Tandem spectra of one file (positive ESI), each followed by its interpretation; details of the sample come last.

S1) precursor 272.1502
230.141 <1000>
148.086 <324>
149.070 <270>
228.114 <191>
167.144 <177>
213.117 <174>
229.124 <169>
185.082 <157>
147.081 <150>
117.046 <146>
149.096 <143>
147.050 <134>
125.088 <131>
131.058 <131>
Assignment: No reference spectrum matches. Ranked ion formulas (unconfirmed): C14H18N5O+ (52% of fragment height). Neutral losses: C2H2O to 230.141. Small ions: 167.144 C11H19O+, 148.086 C8H10N3+. Observed at 691 s.

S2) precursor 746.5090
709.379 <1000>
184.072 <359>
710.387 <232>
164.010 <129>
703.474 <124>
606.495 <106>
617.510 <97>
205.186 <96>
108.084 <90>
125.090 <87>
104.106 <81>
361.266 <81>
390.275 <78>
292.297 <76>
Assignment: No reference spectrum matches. Formula: undetermined. Small ions: 104.106 C5H14NO+. Observed at 698 s.

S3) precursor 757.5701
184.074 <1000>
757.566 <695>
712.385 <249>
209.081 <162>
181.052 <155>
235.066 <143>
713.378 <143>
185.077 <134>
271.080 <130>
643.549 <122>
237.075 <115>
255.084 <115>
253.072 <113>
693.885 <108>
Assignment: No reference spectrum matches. Formula: undetermined. Observed at 699 s.

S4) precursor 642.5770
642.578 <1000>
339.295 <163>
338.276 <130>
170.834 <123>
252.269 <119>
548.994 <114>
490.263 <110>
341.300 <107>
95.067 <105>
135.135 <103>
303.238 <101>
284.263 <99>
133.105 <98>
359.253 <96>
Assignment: Best ion formula, uncertain: C40H77NNaO3+. This ion alone may not settle the call. Observed at 709 s.

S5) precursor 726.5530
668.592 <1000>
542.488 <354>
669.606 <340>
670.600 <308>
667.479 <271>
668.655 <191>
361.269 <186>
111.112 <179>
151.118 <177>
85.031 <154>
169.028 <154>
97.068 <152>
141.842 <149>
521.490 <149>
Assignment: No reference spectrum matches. Formula: undetermined. Neutral losses: C3H9N to 667.479. Observed at 722 s.

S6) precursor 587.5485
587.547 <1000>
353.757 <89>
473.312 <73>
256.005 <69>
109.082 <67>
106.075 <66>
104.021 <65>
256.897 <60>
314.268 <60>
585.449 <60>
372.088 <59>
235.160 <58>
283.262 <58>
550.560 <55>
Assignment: Best ion formula, uncertain: C36H72N2NaO2+. This ion alone may not settle the call. Observed at 723 s.

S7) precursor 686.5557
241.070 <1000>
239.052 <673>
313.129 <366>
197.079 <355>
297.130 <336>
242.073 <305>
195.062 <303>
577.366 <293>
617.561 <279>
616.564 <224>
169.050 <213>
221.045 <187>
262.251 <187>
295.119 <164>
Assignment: Best ion formula, uncertain: C39H76NO8+. Observed at 724 s.

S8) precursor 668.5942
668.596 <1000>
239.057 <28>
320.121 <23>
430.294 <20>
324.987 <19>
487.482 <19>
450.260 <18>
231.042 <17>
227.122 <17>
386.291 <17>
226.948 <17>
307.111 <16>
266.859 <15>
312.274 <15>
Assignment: Best ion formula, uncertain: C42H79NNaO3+. This ion alone may not settle the call. Observed at 724 s.

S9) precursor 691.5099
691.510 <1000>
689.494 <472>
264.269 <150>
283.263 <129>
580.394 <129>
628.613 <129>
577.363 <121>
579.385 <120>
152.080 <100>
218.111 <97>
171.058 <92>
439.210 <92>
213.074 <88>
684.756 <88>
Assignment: Best ion formula, uncertain: C39H72NaO8+. This ion alone may not settle the call. Observed at 725 s.

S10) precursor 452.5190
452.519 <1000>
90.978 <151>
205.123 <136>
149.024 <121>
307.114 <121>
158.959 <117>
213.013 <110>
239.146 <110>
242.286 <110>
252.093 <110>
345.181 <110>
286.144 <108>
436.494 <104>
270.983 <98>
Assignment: Best ion formula, uncertain: C31H66N+. This scan alone may not settle the call. Much of the strong signal is not assigned to this ion. Observed at 725 s.

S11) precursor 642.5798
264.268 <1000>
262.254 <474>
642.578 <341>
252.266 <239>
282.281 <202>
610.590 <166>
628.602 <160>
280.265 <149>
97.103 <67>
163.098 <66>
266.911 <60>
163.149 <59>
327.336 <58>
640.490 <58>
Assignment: Probably Cer 42:5;O2, C42H75NO3, as [M+H]+. Observed at 739 s.
Assigned peaks: 262.254: C18H32N+; 264.268: C18H34N+; 280.265: C18H34NO+; 282.281: C18H36NO+; 642.578: C42H76NO3+ precursor

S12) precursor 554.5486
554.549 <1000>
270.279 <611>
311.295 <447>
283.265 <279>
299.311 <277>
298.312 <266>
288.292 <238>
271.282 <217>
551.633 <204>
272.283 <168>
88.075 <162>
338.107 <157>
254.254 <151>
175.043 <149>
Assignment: Best ion formula, uncertain: C35H72NO3+. This scan alone may not settle the call. Much of the strong signal is not assigned to this ion. Observed at 742 s.

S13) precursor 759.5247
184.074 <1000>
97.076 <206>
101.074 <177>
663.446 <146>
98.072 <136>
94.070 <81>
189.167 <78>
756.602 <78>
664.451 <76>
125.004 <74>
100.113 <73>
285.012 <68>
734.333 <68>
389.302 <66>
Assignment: Tentatively the lipid PC 32:4;O (C40H72NO9P, [M+NH4]+). Observed at 764 s.
Assigned peaks: 97.076: C5H9N2+; 184.074: C5H15NO4P+; 389.302: C20H41N2O5+; 664.451: C34H67NO9P+ (loss of C6H9N)

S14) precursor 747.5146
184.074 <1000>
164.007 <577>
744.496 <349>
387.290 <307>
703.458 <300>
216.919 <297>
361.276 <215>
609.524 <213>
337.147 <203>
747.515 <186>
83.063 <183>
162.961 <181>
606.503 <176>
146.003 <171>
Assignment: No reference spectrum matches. Formula: undetermined. Observed at 777 s.

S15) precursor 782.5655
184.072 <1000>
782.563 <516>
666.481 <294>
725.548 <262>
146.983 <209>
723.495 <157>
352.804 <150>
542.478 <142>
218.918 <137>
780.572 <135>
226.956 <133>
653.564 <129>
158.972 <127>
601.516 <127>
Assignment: Probably PC 36:4, C44H80NO8P, as [M+H]+. Observed at 787 s.
Assigned peaks: 146.983: C4H4O4P+; 158.972: C4H2NO4P+•; 184.072: C9H12O4+•; 542.478: C32H64NO5+; 601.516: C39H69O4+; 653.564: C40H78O4P+; 666.481: C38H69NO6P+; 723.495: C41H72O8P+ (loss of C3H9N); 725.548: C42H78O7P+ (loss of C2H3NO); 782.563: C44H81NO8P+ precursor

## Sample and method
Source: Homo sapiens
Instrument: maXis
This injection: method: C18 reversed-phase, positive ESI, maXis qTOF; material: sputum
Dataset: Cross Sectional CF Sputum Samples
